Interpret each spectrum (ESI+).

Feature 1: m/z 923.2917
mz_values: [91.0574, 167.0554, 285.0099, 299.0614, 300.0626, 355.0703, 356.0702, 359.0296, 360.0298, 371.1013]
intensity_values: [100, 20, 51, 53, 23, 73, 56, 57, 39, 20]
Reads as siloxane background ion. Estimated probability 0.95. Observed at 469 s.

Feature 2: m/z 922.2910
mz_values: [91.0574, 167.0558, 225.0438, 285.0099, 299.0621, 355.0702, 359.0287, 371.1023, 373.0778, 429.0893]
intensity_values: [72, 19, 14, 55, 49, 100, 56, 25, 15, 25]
Reads as siloxane background ion. Estimated probability 0.95. Observed at 463 s.

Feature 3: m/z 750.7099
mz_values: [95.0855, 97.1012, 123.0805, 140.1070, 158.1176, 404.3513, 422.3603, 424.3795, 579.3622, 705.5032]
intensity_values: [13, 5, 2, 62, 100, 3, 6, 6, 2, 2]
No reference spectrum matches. Ranked ion formulas (unconfirmed): C46H92N3O4+, score 0.08. Small ions: 95.0855 C7H11+. Observed at 399 s.

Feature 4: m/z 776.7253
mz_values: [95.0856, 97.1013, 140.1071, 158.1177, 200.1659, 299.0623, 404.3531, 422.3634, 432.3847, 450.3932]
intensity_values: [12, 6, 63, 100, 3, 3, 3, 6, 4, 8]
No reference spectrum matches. Formula: undetermined. Small ions: 97.1013 C7H13+, 95.0856 C7H11+. Observed at 406 s.

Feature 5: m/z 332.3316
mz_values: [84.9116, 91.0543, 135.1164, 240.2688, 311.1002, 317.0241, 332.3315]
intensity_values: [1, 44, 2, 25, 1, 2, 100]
Tentatively Benzyl-dimethyl-tetradecylammonium, CCCCCCCCCCCCCC[N+](C)(C)Cc1ccccc1 or a related isomer (C23H42N, [M]+). Class: Benzene and substituted derivatives. Estimated probability 0.62. Observed at 343 s.
Peak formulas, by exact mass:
  91.0543 C7H7+
  135.1164 C10H15+
  240.2688 C16H34N+
  332.3315 C23H42N+ (precursor)
Ranked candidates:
  Benzyl-dimethyl-tetradecylammonium, CCCCCCCCCCCCCC[N+](C)(C)Cc1ccccc1 as [M]+: 0.62
  Piptamine(antibiotic), CCCCCCCCCCCCCCCN(C)Cc1ccccc1 as [M+H]+: 0.06
  N-benzylhexadecan-1-amine, CCCCCCCCCCCCCCCCNCc1ccccc1 as [M+H]+: 0.04
  not listed: 0.28

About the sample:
Mass spectrometer: Q Exactive
Study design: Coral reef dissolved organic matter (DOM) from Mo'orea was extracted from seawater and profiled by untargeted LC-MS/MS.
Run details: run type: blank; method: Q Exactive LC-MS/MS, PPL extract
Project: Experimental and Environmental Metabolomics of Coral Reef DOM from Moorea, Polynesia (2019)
